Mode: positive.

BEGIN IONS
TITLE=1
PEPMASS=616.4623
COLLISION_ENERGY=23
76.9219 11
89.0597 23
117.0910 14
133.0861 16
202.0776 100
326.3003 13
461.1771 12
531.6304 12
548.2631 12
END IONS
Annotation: Main product ions: 133.0861 C6H13O3+, 117.0910 C6H13O2+, 89.0597 C4H9O2+. Ion formula probably C30H66NO11+. Eluted at 4.1 min.

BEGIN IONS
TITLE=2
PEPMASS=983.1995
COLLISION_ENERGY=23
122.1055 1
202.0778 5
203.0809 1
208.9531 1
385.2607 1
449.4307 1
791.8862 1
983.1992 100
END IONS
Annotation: [M+Na]+ of C50H40O20, probably O=C1OCCOC(=O)c2ccc(cc2)C(=O)OCCOC(=O)c2ccc(cc2)C(=O)OCCOC(=O)c2ccc(cc2)C(=O)OCCOC(=O)c2ccc(cc2)C(=O)OCCOC(=O)c2ccc1cc2. Another ion of the same compound would help confirm this. Estimated probability 0.75. Eluted at 4.2 min.

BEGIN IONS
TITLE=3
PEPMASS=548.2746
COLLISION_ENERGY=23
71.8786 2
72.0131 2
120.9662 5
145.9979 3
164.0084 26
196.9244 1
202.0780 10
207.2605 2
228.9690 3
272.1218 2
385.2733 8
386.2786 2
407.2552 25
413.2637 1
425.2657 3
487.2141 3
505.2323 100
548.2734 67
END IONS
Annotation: Precursor loses C2H8NO4P to 407.2552. Main product ions: 505.2323 C25H39NaO7P+, 164.0084 C2H8NNaO4P+. Tentatively the lipid LPE 22:6 (C27H44NO7P, [M+Na]+). Estimated probability 0.66. Eluted at 4.2 min.

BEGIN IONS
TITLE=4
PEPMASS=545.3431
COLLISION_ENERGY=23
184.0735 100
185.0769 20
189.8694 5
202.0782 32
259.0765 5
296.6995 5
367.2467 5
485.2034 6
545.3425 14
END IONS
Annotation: Tentatively the lipid LPC 20:4 (C28H50NO7P, [M+H]+). What was isolated is the M+1 isotope of that ion. Estimated probability 0.69. Eluted at 4.2 min.

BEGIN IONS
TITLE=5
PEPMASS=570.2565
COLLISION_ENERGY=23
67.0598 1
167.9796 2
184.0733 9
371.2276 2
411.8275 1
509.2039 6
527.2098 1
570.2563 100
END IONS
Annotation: Candidate ion formulas, none certain: C22H47NNaO10P2+ 0.56. The first would be C22H47NO10P2 as [M+Na]+. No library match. Eluted at 4.2 min.

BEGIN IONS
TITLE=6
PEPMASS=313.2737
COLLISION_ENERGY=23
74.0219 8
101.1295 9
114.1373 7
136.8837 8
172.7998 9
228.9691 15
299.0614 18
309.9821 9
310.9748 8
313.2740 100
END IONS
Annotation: Ion formula probably C19H37O3+. This scan alone may not settle the call. Eluted at 4.2 min.

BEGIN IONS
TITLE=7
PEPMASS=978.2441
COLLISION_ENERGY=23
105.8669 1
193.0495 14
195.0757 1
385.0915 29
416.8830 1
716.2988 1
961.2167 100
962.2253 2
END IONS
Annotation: Precursor loses NH3 to 961.2167. Fragments: 961.2167 C50H41O20+, 385.0915 C20H17O8+. [M+NH4]+ of C50H40O20, probably O=C1OCCOC(=O)c2ccc(cc2)C(=O)OCCOC(=O)c2ccc(cc2)C(=O)OCCOC(=O)c2ccc(cc2)C(=O)OCCOC(=O)c2ccc(cc2)C(=O)OCCOC(=O)c2ccc1cc2. Estimated probability 0.80. Eluted at 4.2 min.
Candidates for C50H40O20 [M+NH4]+, with the chance of each: O=C1OCCOC(=O)c2ccc(cc2)C(=O)OCCOC(=O)c2ccc(cc2)C(=O)OCCOC(=O)c2ccc(cc2)C(=O)OCCOC(=O)c2ccc(cc2)C(=O)OCCOC(=O)c2ccc1cc2: 0.80; none of these: 0.20

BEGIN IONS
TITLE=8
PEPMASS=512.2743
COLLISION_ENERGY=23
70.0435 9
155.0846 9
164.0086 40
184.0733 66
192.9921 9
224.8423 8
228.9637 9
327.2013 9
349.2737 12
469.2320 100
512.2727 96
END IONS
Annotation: Peaks explained: 469.2320 C22H39NaO7P+, 349.2737 C22H37O3+, 164.0086 C2H8NNaO4P+, 155.0846 C12H11+. Likely formula C24H44NO7P ([M+Na]+, ion C24H44NNaO7P+). Estimated probability 0.81. Eluted at 4.2 min.

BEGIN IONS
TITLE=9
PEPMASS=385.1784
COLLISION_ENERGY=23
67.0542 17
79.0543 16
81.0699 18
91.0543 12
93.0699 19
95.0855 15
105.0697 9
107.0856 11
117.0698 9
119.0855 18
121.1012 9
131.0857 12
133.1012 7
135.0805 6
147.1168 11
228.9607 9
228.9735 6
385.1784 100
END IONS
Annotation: Main product ions: 119.0855 C9H11+, 93.0699 C7H9+. Ion formula probably C21H30KO4+. Estimated probability 0.65. The spectrum may be mixed. Eluted at 4.2 min.

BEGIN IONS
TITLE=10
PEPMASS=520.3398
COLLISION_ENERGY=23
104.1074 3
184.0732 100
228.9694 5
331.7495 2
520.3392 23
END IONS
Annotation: Probably LPC 18:2, C26H50NO7P, as [M+H]+. Estimated probability 0.81. Eluted at 4.3 min.

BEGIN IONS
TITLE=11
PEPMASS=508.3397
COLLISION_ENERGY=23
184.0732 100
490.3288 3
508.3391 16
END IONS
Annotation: Probably LPC 17:1, C25H50NO7P, as [M+H]+. Estimated probability 0.72. Eluted at 4.3 min.

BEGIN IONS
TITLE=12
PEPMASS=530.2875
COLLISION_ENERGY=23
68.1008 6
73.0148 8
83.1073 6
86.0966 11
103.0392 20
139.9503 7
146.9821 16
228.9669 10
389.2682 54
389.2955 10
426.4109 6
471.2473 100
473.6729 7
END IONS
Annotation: Precursor loses C2H8NO4P to 389.2682. Ion formula probably C26H45NO8P+. Eluted at 4.3 min.

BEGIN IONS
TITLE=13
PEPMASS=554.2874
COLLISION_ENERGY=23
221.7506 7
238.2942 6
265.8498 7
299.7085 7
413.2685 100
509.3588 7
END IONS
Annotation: Precursor loses C2H8NO4P to 413.2685. Candidate ion formulas, none certain: C28H45NO8P+ 0.34. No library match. Eluted at 4.3 min.

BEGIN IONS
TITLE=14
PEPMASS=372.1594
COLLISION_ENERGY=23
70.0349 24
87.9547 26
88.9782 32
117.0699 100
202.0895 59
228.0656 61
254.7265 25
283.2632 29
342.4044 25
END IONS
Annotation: Ion formula probably C24H22NO3+. This scan alone may not settle the call. Eluted at 4.3 min.

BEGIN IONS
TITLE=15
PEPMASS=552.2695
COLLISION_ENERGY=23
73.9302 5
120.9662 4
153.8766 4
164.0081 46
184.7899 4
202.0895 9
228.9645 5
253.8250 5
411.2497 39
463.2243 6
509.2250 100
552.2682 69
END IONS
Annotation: Precursor loses C2H8NO4P to 411.2497. Peaks explained: 463.2243 C25H36O6P+, 164.0081 C2H8NNaO4P+. Ion formula probably C26H44NNaO8P+. Eluted at 4.3 min.

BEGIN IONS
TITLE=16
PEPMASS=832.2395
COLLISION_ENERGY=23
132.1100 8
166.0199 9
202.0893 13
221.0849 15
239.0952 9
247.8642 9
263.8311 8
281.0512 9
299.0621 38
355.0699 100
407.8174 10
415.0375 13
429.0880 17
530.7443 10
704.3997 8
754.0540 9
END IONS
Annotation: Likely siloxane background ion. Estimated probability 0.95. Eluted at 4.3 min.

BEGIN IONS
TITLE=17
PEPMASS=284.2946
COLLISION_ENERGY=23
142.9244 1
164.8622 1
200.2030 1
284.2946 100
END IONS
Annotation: Ion formula probably C18H38NO+. May be an in-source fragment. Eluted at 4.3 min.

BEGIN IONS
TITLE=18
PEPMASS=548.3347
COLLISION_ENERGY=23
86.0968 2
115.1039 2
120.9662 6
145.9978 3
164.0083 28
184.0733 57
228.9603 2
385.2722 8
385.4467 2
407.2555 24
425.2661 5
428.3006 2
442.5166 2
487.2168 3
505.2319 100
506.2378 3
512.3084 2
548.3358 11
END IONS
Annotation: Ion formula probably C27H51NO8P+. This scan alone may not settle the call. The spectrum may be mixed. Eluted at 4.3 min.

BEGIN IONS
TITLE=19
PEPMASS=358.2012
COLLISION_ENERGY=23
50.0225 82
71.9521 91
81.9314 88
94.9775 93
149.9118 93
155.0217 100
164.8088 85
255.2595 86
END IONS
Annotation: Ion formula probably C21H28NO4+. This scan alone may not settle the call. Eluted at 4.3 min.

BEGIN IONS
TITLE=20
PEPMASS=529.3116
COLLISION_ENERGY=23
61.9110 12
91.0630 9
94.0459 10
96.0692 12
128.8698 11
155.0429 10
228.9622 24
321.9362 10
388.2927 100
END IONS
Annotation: Precursor loses C2H8NO4P to 388.2927. Ion formula probably C27H47NO7P+. What was isolated is the M+1 isotope of that ion. Eluted at 4.3 min.

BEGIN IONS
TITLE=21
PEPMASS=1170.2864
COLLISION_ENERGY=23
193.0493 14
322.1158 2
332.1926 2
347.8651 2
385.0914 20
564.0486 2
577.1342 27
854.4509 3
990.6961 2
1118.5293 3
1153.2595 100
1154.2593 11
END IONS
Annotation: Precursor loses NH3 to 1153.2595. Assigned ions: 1154.2593 C59H48NO24+, 1153.2595 C60H49O24+, 385.0914 C20H17O8+, 193.0493 C10H9O4+. Tentatively O=C1OCCOC(=O)c2ccc(cc2)C(=O)OCCOC(=O)c2ccc(cc2)C(=O)OCCOC(=O)c2ccc(cc2)C(=O)OCCOC(=O)c2ccc(cc2)C(=O)OCCOC(=O)c2ccc(cc2)C(=O)OCCOC(=O)c2ccc1cc2 (C60H48O24, [M+NH4]+). Estimated probability 0.67. Eluted at 4.3 min.
Candidates for C60H48O24 [M+NH4]+, with the chance of each: O=C1OCCOC(=O)c2ccc(cc2)C(=O)OCCOC(=O)c2ccc(cc2)C(=O)OCCOC(=O)c2ccc(cc2)C(=O)OCCOC(=O)c2ccc(cc2)C(=O)OCCOC(=O)c2ccc(cc2)C(=O)OCCOC(=O)c2ccc1cc2: 0.67; none of these: 0.33

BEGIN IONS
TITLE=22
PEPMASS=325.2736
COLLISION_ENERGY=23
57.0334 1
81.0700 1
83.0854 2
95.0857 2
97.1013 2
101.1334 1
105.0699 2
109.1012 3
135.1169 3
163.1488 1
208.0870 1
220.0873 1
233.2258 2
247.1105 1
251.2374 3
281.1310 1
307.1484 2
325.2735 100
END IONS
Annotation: Assigned ions: 251.2374 C17H31O+, 233.2258 C17H29+, 135.1169 C10H15+, 109.1012 C8H13+, 105.0699 C8H9+, 97.1013 C7H13+. Ion formula probably C20H37O3+. May be an in-source fragment. Estimated probability 0.85. Eluted at 4.4 min.

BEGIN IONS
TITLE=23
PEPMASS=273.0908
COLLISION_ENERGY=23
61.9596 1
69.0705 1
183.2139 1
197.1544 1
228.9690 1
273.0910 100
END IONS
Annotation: Ion formula probably C19H13O2+. This scan alone may not settle the call. Eluted at 4.4 min.

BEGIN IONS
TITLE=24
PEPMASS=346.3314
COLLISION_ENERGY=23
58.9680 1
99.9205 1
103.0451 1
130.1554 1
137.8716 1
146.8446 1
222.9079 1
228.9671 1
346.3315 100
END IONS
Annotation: The ion is C20H44NO3+. This scan alone may not settle the call. Eluted at 4.4 min.

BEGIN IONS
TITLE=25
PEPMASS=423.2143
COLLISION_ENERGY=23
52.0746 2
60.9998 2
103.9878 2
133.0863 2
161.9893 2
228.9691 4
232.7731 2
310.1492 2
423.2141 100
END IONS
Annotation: Ion formula probably C24H32NaO5+. Another ion of the same compound would help confirm this. Eluted at 4.4 min.

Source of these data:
Organism or sample type: Homo sapiens
Instrument: Thermo Orbitrap Exploris 240
Study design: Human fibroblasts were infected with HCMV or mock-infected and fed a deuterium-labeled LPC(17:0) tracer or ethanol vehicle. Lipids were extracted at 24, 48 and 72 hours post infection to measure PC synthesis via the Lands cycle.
Strain: HFF-hTERT fibroblasts
Time: 72 hours post infection
Material: cultured fibroblast cells
Treatment: HCMV infection (TB40/E-GFP)
Data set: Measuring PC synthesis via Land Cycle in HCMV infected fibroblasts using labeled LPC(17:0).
